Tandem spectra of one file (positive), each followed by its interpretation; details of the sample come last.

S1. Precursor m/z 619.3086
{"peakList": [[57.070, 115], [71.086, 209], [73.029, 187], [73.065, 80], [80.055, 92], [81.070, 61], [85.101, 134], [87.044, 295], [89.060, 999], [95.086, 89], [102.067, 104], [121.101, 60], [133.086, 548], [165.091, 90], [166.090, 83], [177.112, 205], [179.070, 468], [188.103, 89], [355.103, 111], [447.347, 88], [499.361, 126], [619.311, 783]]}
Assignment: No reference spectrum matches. Tentative formulas, best first: C31H48NaO11+ (85% of fragment height); C33H47O11+ (85% of fragment height). By mass alone: 121.101 C9H13+, 95.086 C7H11+, 89.060 C4H9O2+, 87.044 C4H7O2+, 85.101 C6H13+, 81.070 C6H9+, 73.065 C4H9O+, 73.029 C3H5O2+, 71.086 C5H11+, 57.070 C4H9+. Retention time: 6.0 min.

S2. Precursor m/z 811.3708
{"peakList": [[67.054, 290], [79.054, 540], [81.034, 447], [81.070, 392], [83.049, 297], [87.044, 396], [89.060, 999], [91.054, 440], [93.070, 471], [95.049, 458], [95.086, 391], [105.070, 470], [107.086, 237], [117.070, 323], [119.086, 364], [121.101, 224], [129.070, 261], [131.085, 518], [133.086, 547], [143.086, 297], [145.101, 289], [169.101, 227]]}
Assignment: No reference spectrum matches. No formula scored well. By mass alone: 169.101 C13H13+, 145.101 C11H13+, 143.086 C11H11+, 131.085 C10H11+, 129.070 C10H9+, 121.101 C9H13+, 119.086 C9H11+, 117.070 C9H9+, 107.086 C8H11+, 105.070 C8H9+, 95.086 C7H11+, 95.049 C6H7O+, 93.070 C7H9+, 91.054 C7H7+, 89.060 C4H9O2+, 87.044 C4H7O2+, 83.049 C5H7O+, 81.070 C6H9+, 81.034 C5H5O+, 79.054 C6H7+, 67.054 C5H7+. Retention time: 6.0 min.

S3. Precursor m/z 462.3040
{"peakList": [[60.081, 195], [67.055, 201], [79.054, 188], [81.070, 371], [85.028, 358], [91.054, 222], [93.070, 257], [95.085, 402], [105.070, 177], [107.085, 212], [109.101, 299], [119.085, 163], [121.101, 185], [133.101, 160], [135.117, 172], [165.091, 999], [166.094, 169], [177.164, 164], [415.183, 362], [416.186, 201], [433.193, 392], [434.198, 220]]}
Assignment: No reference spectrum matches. No formula scored well. By mass alone: 135.117 C10H15+, 121.101 C9H13+, 119.085 C9H11+, 109.101 C8H13+, 107.085 C8H11+, 105.070 C8H9+, 95.085 C7H11+, 93.070 C7H9+, 91.054 C7H7+, 85.028 C4H5O2+, 81.070 C6H9+, 79.054 C6H7+, 67.055 C5H7+, 60.081 C3H10N+. Retention time: 6.0 min.

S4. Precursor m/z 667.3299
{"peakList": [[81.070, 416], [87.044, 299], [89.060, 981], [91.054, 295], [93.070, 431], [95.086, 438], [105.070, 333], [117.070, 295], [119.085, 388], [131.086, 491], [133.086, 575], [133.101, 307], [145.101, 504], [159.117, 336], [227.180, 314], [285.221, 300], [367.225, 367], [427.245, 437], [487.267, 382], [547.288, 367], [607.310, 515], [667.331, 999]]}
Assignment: Ion C32H52NaO13+, likely [M+Na]+ of C32H52O13; structure open. This ion alone may not settle the call. Confidence 0.81. Retention time: 6.0 min.
Peak assignments: 81.070 = C6H9+; 87.044 = C4H7O2+; 89.060 = C4H9O2+; 91.054 = C7H7+; 93.070 = C7H9+; 95.086 = C7H11+; 105.070 = C8H9+; 117.070 = C9H9+; 119.085 = C9H11+; 131.086 = C10H11+; 145.101 = C11H13+; 159.117 = C12H15+; 227.180 = C17H23+; 285.221 = C20H29O+; 367.225 = C22H32NaO3+; 427.245 = C24H36NaO5+; 487.267 = C26H40NaO7+ loss of C6H12O6; 607.310 = C30H48NaO11+ loss of C2H4O2; 667.331 = C32H52NaO13+ (precursor)

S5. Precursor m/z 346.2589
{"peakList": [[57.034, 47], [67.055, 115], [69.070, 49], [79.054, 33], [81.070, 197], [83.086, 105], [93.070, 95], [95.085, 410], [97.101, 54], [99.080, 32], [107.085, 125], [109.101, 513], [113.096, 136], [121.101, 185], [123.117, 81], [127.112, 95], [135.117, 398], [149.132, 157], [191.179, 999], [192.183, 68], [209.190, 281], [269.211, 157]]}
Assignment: Ion C18H36NO5+, likely [M+NH4]+ of C18H32O5; structure open. Confidence 0.96. Retention time: 6.0 min.
Peak assignments: 57.034 = C3H5O+; 67.055 = C5H7+; 69.070 = C5H9+; 81.070 = C6H9+; 83.086 = C6H11+; 93.070 = C7H9+; 95.085 = C7H11+; 97.101 = C7H13+; 107.085 = C8H11+; 109.101 = C8H13+; 113.096 = C7H13O+; 121.101 = C9H13+; 123.117 = C9H15+; 127.112 = C8H15O+; 135.117 = C10H15+; 149.132 = C11H17+ loss of C7H19NO5; 209.190 = C14H25O+ loss of C4H11NO4; 269.211 = C16H29O3+ loss of C2H7NO2

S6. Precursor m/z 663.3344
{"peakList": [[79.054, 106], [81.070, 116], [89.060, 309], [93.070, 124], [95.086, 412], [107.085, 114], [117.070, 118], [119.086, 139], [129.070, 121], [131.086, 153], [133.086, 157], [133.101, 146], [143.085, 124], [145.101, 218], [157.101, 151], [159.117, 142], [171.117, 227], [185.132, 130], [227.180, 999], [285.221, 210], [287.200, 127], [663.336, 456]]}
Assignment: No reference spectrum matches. Tentative formulas, best first: C28H56O15P+ (100% of fragment height); C35H51O12+ (100% of fragment height); C30H51N2O14+ (100% of fragment height). By mass alone: 171.117 C13H15+, 159.117 C12H15+, 157.101 C12H13+, 145.101 C11H13+, 143.085 C11H11+, 131.086 C10H11+, 129.070 C10H9+, 119.086 C9H11+, 117.070 C9H9+, 107.085 C8H11+, 95.086 C7H11+, 93.070 C7H9+, 89.060 C4H9O2+, 81.070 C6H9+, 79.054 C6H7+. Retention time: 6.0 min.

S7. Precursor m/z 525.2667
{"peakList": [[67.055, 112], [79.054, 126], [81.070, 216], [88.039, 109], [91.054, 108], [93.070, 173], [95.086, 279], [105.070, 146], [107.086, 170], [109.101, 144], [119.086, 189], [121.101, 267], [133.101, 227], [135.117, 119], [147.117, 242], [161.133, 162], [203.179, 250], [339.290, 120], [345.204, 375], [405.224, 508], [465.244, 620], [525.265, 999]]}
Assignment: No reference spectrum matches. Tentative formulas, best first: C22H41N2O12+ (100% of fragment height). Precursor loses C6H12O6 to 345.204. By mass alone: 161.133 C12H17+, 147.117 C11H15+, 135.117 C10H15+, 121.101 C9H13+, 119.086 C9H11+, 109.101 C8H13+, 107.086 C8H11+, 105.070 C8H9+, 95.086 C7H11+, 93.070 C7H9+, 91.054 C7H7+, 88.039 C3H6NO2+, 81.070 C6H9+, 79.054 C6H7+, 67.055 C5H7+. Retention time: 6.0 min.

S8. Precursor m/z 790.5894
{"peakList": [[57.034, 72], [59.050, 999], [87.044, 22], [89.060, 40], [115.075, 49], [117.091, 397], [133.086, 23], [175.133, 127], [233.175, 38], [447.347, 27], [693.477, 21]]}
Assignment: Likely CC(O)COC(C)COC(C)COC(C)COC(C)COC(C)COC(C)COC(C)COC(C)COC(C)COC(C)COC(C)COC(C)CO (C39H80O14, [M+NH4]+). Confidence 0.77. Retention time: 6.1 min.
Chance of each structure for C39H80O14 [M+NH4]+: CC(O)COC(C)COC(C)COC(C)COC(C)COC(C)COC(C)COC(C)COC(C)COC(C)COC(C)COC(C)COC(C)CO, p=0.77; other, p=0.23
Peak assignments: 57.034 = C3H5O+; 59.050 = C3H7O+; 89.060 = C4H9O2+ (*COC(C)CO); 115.075 = C6H11O2+; 117.091 = C6H13O2+; 175.133 = C9H19O3+

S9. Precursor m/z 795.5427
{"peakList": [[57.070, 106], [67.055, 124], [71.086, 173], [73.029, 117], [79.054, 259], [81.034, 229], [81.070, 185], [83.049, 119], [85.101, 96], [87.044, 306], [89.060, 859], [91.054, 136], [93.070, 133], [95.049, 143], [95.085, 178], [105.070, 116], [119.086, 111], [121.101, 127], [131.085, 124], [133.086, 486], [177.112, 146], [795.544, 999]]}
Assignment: Likely CC(O)COC(C)COC(C)COC(C)COC(C)COC(C)COC(C)COC(C)COC(C)COC(C)COC(C)COC(C)COC(C)CO (C39H80O14, [M+Na]+). This ion alone may not settle the call. Confidence 0.72. Retention time: 6.1 min.
Peak assignments: 57.070 = C4H9+; 67.055 = C5H7+; 71.086 = C5H11+; 73.029 = C3H5O2+; 79.054 = C6H7+; 81.034 = C5H5O+; 81.070 = C6H9+; 83.049 = C5H7O+; 85.101 = C6H13+; 87.044 = C4H7O2+; 89.060 = C4H9O2+ (*COC(C)CO); 91.054 = C7H7+; 93.070 = C7H9+; 95.049 = C6H7O+; 95.085 = C7H11+; 105.070 = C8H9+; 119.086 = C9H11+; 121.101 = C9H13+; 131.085 = C10H11+; 177.112 = C8H17O4+; 795.544 = C39H80NaO14+ (precursor)

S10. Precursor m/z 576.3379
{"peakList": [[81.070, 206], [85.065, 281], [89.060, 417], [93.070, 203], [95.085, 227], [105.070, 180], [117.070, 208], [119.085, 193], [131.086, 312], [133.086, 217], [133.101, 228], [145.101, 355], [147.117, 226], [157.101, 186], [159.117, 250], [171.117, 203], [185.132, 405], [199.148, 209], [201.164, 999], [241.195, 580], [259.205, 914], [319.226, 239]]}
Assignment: Ion C28H50NO11+, likely [M+NH4]+ of C28H46O11; structure open. Confidence 0.81. Retention time: 6.1 min.
Peak assignments: 81.070 = C6H9+; 85.065 = C5H9O+; 89.060 = C4H9O2+; 93.070 = C7H9+; 95.085 = C7H11+; 105.070 = C8H9+; 117.070 = C9H9+; 119.085 = C9H11+; 131.086 = C10H11+; 145.101 = C11H13+; 147.117 = C11H15+; 157.101 = C12H13+; 159.117 = C12H15+; 171.117 = C13H15+; 185.132 = C14H17+; 199.148 = C15H19+; 201.164 = C15H21+; 241.195 = C18H25+; 259.205 = C18H27O+; 319.226 = C20H31O3+

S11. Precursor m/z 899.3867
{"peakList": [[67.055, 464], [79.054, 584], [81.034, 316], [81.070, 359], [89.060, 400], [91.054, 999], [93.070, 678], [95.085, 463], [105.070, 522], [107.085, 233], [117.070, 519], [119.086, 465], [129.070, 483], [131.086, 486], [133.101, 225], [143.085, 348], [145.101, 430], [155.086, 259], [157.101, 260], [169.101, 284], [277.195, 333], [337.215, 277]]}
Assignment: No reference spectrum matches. No formula scored well. By mass alone: 169.101 C13H13+, 157.101 C12H13+, 155.086 C12H11+, 145.101 C11H13+, 143.085 C11H11+, 131.086 C10H11+, 129.070 C10H9+, 119.086 C9H11+, 117.070 C9H9+, 107.085 C8H11+, 105.070 C8H9+, 95.085 C7H11+, 93.070 C7H9+, 91.054 C7H7+, 89.060 C4H9O2+, 81.070 C6H9+, 81.034 C5H5O+, 79.054 C6H7+, 67.055 C5H7+. Retention time: 6.1 min.

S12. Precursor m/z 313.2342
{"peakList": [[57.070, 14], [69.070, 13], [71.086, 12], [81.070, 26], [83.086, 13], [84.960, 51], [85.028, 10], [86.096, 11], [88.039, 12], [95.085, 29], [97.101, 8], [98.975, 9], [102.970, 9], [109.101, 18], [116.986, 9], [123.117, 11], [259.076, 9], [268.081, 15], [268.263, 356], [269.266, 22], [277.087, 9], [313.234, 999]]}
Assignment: Composition C16H34NaO4+; not identified further. This ion alone may not settle the call. Retention time: 6.1 min.

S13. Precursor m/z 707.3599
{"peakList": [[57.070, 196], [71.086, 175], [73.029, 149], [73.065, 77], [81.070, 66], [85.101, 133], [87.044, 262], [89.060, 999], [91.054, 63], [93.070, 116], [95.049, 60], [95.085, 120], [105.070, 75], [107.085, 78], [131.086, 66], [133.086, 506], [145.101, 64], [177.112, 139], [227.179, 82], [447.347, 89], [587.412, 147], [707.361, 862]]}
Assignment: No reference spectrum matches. Tentative formulas, best first: C32H55N2O15+ (95% of fragment height); C37H55O13+ (95% of fragment height); C35H56NaO13+ (95% of fragment height). By mass alone: 145.101 C11H13+, 131.086 C10H11+, 107.085 C8H11+, 105.070 C8H9+, 95.085 C7H11+, 95.049 C6H7O+, 93.070 C7H9+, 91.054 C7H7+, 89.060 C4H9O2+, 87.044 C4H7O2+, 85.101 C6H13+, 81.070 C6H9+, 73.065 C4H9O+, 73.029 C3H5O2+, 71.086 C5H11+, 57.070 C4H9+. Retention time: 6.1 min.

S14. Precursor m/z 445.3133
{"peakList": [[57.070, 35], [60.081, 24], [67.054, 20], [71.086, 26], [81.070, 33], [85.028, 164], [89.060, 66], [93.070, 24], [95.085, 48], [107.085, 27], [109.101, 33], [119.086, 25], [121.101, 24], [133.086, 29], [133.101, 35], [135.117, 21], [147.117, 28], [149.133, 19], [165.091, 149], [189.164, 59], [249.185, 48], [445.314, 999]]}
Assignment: Ion C22H46NaO7+, likely [M+Na]+ of C22H46O7; structure open. This ion alone may not settle the call. Confidence 0.84. Retention time: 6.1 min.
Peak assignments: 57.070 = C4H9+; 67.054 = C5H7+; 71.086 = C5H11+; 81.070 = C6H9+; 85.028 = C4H5O2+; 89.060 = C4H9O2+; 93.070 = C7H9+; 95.085 = C7H11+; 107.085 = C8H11+; 109.101 = C8H13+; 119.086 = C9H11+; 121.101 = C9H13+; 135.117 = C10H15+; 147.117 = C11H15+; 149.133 = C11H17+; 165.091 = C10H13O2+; 189.164 = C14H21+; 445.314 = C22H46NaO7+ (precursor)

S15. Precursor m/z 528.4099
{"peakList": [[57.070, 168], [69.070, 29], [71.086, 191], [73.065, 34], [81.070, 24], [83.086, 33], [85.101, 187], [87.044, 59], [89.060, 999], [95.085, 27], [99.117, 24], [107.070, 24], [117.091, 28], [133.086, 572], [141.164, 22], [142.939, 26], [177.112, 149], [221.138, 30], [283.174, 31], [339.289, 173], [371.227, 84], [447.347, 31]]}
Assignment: Tentatively CCCCCCCCCCOCCOCCOCCOCCOCCOCCOCCOCCO or a related isomer (C26H54O9, [M+NH4]+). Likely class: Organooxygen compounds. Confidence 0.70. Retention time: 6.1 min.
Chance of each structure for C26H54O9 [M+NH4]+: CCCCCCCCCCOCCOCCOCCOCCOCCOCCOCCOCCO, p=0.70; other, p=0.30
Peak assignments: 57.070 = C4H9+; 71.086 = C5H11+; 85.101 = C6H13+; 87.044 = C4H7O2+; 89.060 = C4H9O2+; 177.112 = C8H17O4+; 371.227 = C16H35O9+ loss of C10H23N

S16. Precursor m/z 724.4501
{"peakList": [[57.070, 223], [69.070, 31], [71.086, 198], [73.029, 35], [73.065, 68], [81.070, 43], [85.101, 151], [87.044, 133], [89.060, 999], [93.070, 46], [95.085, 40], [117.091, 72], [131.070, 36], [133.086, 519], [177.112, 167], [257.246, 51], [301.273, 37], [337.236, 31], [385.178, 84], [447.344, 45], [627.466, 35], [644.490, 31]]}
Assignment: Tentatively CCCCCCCCCCCCOCCOCCOCCOCCOCCOCCOCCOCCOCCOCCOS(=O)(=O)O or a related isomer (C32H66O14S, [M+NH4]+). Likely class: Organic sulfuric acids and derivatives. Confidence 0.59. Retention time: 6.1 min.
Chance of each structure for C32H66O14S [M+NH4]+: CCCCCCCCCCCCOCCOCCOCCOCCOCCOCCOCCOCCOCCOCCOS(=O)(=O)O, p=0.59; other, p=0.41
Peak assignments: 57.070 = C4H9+; 71.086 = C5H11+; 73.065 = C4H9O+; 81.070 = C6H9+; 85.101 = C6H13+; 87.044 = C4H7O2+; 89.060 = C4H9O2+; 93.070 = C7H9+; 117.091 = C6H13O2+; 177.112 = C8H17O4+

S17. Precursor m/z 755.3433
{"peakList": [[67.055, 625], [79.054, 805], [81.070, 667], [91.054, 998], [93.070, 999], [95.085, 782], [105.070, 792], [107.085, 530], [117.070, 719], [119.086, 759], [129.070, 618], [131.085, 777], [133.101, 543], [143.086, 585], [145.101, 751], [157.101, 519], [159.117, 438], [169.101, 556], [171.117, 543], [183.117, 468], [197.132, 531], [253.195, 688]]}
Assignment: Ion formula probably C35H56NaO16+. This spectrum alone may not be enough to confirm it. Confidence 0.56. Retention time: 6.1 min.
Peak assignments: 67.055 = C5H7+; 79.054 = C6H7+; 81.070 = C6H9+; 91.054 = C7H7+; 93.070 = C7H9+; 95.085 = C7H11+; 105.070 = C8H9+; 107.085 = C8H11+; 117.070 = C9H9+; 119.086 = C9H11+; 129.070 = C10H9+; 131.085 = C10H11+; 143.086 = C11H11+; 145.101 = C11H13+; 157.101 = C12H13+; 159.117 = C12H15+; 169.101 = C13H13+; 171.117 = C13H15+; 183.117 = C14H15+; 197.132 = C15H17+; 253.195 = C19H25+

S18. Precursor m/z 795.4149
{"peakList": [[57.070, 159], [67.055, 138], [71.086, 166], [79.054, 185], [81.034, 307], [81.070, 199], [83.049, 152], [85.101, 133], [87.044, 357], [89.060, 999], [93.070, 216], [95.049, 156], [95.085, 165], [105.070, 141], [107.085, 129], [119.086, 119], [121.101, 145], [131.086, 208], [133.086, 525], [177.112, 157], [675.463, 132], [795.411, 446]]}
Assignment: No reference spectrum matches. No formula scored well. By mass alone: 131.086 C10H11+, 121.101 C9H13+, 119.086 C9H11+, 107.085 C8H11+, 105.070 C8H9+, 95.085 C7H11+, 93.070 C7H9+, 89.060 C4H9O2+, 87.044 C4H7O2+, 85.101 C6H13+, 83.049 C5H7O+, 81.070 C6H9+, 81.034 C5H5O+, 79.054 C6H7+, 71.086 C5H11+, 67.055 C5H7+, 57.070 C4H9+. Retention time: 6.1 min.

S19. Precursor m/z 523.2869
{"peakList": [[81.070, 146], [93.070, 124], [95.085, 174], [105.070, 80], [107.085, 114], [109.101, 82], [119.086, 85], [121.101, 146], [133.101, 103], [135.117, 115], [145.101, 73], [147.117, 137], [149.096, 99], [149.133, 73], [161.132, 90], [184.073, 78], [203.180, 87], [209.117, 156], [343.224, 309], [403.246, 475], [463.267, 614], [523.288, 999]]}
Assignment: Ion C26H44NaO9+, likely [M+Na]+ of C26H44O9; structure open. Confidence 0.88. Retention time: 6.1 min.
Peak assignments: 81.070 = C6H9+; 93.070 = C7H9+; 95.085 = C7H11+; 105.070 = C8H9+; 107.085 = C8H11+; 109.101 = C8H13+; 119.086 = C9H11+; 121.101 = C9H13+; 135.117 = C10H15+; 145.101 = C11H13+; 147.117 = C11H15+; 149.096 = C10H13O+; 149.133 = C11H17+; 161.132 = C12H17+; 184.073 = C9H12O4+•; 203.180 = C15H23+; 209.117 = C12H17O3+; 343.224 = C20H32NaO3+ loss of C6H12O6; 403.246 = C22H36NaO5+ loss of C4H8O4; 463.267 = C24H40NaO7+ loss of C2H4O2; 523.288 = C26H44NaO9+ (precursor)

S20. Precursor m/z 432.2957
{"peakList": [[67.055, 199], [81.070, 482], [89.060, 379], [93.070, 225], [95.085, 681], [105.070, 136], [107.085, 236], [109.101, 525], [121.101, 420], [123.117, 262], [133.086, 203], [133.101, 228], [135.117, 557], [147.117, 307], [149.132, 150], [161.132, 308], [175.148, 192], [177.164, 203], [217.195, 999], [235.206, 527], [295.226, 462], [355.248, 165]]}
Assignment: Ion C22H42NO7+, likely [M+NH4]+ of C22H38O7; structure open. Confidence 0.81. Retention time: 6.1 min.
Peak assignments: 67.055 = C5H7+; 81.070 = C6H9+; 89.060 = C4H9O2+; 93.070 = C7H9+; 95.085 = C7H11+; 105.070 = C8H9+; 107.085 = C8H11+; 109.101 = C8H13+; 121.101 = C9H13+; 123.117 = C9H15+; 135.117 = C10H15+; 147.117 = C11H15+; 149.132 = C11H17+; 161.132 = C12H17+; 175.148 = C13H19+; 177.164 = C13H21+; 217.195 = C16H25+; 235.206 = C16H27O+ loss of C6H15NO6; 295.226 = C18H31O3+ loss of C4H11NO4; 355.248 = C20H35O5+ loss of C2H7NO2

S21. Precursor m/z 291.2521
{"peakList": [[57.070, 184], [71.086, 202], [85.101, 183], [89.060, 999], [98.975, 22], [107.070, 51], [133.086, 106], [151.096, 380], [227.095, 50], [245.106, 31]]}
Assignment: [M+H]+ of C16H34O4; probably 2-[2-(2-decoxyethoxy)ethoxy]ethanol, CCCCCCCCCCOCCOCCOCCO or a near isomer. Confidence 0.72. Retention time: 6.1 min.
Chance of each structure for C16H34O4 [M+H]+: 2-[2-(2-decoxyethoxy)ethoxy]ethanol, CCCCCCCCCCOCCOCCOCCO, p=0.72; other, p=0.28
Peak assignments: 57.070 = C4H9+; 71.086 = C5H11+; 85.101 = C6H13+; 107.070 = C4H11O3+ loss of C12H24O; 151.096 = C6H15O4+ loss of C10H20

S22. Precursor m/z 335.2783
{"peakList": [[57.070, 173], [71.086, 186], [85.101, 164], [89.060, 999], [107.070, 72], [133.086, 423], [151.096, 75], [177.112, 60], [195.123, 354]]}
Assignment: Tentatively 2-[2-[2-(2-decoxyethoxy)ethoxy]ethoxy]ethanol, CCCCCCCCCCOCCOCCOCCOCCO or a related isomer (C18H38O5, [M+H]+). Confidence 0.70. Retention time: 6.2 min.
Chance of each structure for C18H38O5 [M+H]+: 2-[2-[2-(2-decoxyethoxy)ethoxy]ethoxy]ethanol, CCCCCCCCCCOCCOCCOCCOCCO, p=0.70; other, p=0.30
Peak assignments: 57.070 = C4H9+; 71.086 = C5H11+; 85.101 = C6H13+; 107.070 = C4H11O3+; 151.096 = C6H15O4+ loss of C12H24O; 195.123 = C8H19O5+ loss of C10H20

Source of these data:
Source: Homo sapiens
Acquired on: Q Exactive
Study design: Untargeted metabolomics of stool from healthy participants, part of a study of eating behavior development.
Extract: ethanol-water (9:1)
Clinical group: healthy
Method: C18 RP-UHPLC, Q Exactive, positive mode
Material: stool
Data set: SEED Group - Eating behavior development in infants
Keywords: Metabolomics
